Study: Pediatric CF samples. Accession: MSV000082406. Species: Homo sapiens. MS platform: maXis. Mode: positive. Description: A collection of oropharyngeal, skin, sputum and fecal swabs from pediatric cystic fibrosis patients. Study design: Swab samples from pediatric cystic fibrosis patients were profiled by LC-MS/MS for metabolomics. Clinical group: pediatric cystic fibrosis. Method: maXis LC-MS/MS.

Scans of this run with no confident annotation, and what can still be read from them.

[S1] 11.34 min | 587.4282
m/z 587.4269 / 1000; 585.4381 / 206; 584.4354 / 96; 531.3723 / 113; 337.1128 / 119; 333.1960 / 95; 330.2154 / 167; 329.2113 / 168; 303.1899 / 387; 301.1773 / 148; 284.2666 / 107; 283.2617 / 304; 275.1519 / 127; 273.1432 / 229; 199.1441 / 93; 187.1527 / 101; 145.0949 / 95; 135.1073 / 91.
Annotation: Unassigned.

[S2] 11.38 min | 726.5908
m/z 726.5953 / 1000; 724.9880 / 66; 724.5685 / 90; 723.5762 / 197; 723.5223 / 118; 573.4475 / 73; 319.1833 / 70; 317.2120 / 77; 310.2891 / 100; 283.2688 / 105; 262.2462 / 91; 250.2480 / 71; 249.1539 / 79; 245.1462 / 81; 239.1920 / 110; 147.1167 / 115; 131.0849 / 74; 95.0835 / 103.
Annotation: Fragments with one fitting formula: 147.1167 C11H15+, 131.0849 C10H11+.

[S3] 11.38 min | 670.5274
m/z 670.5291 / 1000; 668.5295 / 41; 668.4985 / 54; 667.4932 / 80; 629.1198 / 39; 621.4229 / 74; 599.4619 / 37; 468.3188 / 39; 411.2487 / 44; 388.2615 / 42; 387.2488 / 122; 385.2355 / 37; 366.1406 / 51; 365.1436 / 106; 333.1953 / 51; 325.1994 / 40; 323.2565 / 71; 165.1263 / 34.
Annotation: Not annotated.

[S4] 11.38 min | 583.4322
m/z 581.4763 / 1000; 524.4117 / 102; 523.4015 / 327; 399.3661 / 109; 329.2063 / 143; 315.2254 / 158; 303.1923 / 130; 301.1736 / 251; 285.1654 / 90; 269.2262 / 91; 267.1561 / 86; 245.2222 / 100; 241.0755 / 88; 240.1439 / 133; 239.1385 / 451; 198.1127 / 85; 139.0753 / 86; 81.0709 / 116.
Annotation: Best ion formula, uncertain: C35H60NaO5+. Another ion of the same compound would help confirm this. Much of the strong signal is not assigned to this ion.

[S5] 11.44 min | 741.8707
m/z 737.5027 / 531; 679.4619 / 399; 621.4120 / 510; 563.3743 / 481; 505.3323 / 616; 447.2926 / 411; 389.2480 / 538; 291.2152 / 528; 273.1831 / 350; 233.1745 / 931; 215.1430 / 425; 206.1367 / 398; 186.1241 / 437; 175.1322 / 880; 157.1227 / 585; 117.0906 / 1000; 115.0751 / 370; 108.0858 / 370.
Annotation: Fragments with one fitting formula: 117.0906 C6H13O2+, 115.0751 C6H11O2+.

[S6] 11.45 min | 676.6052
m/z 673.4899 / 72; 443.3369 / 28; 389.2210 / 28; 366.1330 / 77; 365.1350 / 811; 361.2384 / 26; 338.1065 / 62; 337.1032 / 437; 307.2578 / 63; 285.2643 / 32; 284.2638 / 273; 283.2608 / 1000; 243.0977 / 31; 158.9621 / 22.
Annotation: [M+NH4]+ of C39H78O7; probably CCCCCCCCCCCCCCCC(=O)OCCOCCOCCOCCOCCOCCCCCCCCCCCCC or a near isomer.

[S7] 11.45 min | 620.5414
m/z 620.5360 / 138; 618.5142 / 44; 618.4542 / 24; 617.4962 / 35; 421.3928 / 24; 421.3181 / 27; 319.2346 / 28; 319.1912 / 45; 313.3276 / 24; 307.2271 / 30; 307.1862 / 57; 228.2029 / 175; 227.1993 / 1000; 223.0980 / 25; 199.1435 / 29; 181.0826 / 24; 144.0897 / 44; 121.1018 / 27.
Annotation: Tentatively CCCCCCCCCCCCCOCCOCCOCCOCCOCCOC(=O)CCCCCCCCCCC or a related isomer (C35H70O7, [M+NH4]+). Confidence 0.55.
Annotated peaks: 227.1993 C14H27O2+
Chance of each structure for C35H70O7 [M+NH4]+: 0.55 CCCCCCCCCCCCCOCCOCCOCCOCCOCCOC(=O)CCCCCCCCCCC | 0.45 not listed

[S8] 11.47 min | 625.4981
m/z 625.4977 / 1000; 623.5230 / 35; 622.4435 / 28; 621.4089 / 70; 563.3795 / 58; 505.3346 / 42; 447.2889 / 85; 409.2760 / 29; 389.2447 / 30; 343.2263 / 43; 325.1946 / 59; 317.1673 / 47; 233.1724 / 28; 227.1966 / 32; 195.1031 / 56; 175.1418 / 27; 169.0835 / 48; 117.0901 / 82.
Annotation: Best ion formula, uncertain: C35H70NaO7+. Another ion of the same compound would help confirm this.

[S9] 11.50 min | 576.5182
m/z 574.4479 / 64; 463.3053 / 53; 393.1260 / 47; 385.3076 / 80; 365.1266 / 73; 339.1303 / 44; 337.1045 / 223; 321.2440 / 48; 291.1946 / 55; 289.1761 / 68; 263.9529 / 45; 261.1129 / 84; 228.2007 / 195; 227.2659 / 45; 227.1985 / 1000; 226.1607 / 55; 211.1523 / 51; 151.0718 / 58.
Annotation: The ion is C33H70NO6+. A better scan would help confirm this.

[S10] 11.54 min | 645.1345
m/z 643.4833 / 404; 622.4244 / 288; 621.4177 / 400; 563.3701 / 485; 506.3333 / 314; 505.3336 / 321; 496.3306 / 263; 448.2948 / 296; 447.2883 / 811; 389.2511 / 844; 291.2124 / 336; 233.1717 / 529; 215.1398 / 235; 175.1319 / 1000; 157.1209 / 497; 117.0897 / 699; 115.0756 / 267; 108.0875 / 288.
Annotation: Fragments with one fitting formula: 115.0756 C6H11O2+.

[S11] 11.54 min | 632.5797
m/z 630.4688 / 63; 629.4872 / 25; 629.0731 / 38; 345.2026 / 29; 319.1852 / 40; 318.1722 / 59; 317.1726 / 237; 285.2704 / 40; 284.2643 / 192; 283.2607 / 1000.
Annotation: Ion C37H78NO6+, likely [M+NH4]+ of C37H74O6; structure open.

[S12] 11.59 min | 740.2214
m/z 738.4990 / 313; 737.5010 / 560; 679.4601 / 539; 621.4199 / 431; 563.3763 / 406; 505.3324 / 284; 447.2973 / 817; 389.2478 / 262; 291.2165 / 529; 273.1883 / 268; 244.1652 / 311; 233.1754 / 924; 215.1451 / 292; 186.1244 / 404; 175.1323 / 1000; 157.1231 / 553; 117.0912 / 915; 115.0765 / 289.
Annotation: Fragments with one fitting formula: 117.0912 C6H13O2+.

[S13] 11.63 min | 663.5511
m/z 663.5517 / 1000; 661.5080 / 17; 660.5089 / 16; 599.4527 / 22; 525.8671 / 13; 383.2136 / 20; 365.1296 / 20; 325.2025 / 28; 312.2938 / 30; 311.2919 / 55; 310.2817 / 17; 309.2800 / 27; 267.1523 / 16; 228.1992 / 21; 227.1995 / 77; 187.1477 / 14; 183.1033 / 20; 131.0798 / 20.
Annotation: Best ion formula, uncertain: C41H75O6+. A better scan would help confirm this.

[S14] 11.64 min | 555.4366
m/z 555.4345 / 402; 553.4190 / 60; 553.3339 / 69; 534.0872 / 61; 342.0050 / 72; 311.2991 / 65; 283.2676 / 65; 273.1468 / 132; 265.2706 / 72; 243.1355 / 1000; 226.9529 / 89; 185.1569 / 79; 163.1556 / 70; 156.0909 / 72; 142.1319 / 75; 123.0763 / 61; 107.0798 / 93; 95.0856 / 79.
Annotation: Best ion formula, uncertain: C31H59N2O6+. A better scan would help confirm this.

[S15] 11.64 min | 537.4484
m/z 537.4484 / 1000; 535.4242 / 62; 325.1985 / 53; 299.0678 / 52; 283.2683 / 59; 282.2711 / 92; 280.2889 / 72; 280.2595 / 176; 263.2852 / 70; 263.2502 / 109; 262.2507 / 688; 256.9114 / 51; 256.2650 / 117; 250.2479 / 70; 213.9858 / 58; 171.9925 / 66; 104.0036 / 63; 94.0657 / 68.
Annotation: Best ion formula, uncertain: C31H62NaO5+. Another ion of the same compound would help confirm this. Much of the strong signal is not assigned to this ion.
